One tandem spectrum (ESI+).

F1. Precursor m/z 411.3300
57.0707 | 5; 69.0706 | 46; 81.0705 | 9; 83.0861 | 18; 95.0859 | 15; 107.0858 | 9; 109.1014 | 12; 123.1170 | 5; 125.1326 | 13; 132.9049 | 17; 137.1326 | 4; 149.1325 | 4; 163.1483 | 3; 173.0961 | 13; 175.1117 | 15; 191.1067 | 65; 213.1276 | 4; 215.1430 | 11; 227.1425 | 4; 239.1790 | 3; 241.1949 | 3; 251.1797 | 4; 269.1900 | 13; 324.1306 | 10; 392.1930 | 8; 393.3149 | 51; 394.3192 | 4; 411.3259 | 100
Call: Fragments with one fitting formula: 163.1483 C12H19+, 149.1325 C11H17+, 137.1326 C10H17+, 125.1326 C9H17+, 123.1170 C9H15+, 109.1014 C8H13+, 107.0858 C8H11+, 95.0859 C7H11+, 83.0861 C6H11+, 81.0705 C6H9+, 69.0706 C5H9+, 57.0707 C4H9+. No confident formula. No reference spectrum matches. Retention time: 63.5 min.

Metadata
Species: Aspergillus nidulans
Mass spectrometer: Q Exactive
Preparation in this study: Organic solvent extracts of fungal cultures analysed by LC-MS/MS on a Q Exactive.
Extract: organic solvent extract
Genotype: wild type
Strain: FGSC A4
Title: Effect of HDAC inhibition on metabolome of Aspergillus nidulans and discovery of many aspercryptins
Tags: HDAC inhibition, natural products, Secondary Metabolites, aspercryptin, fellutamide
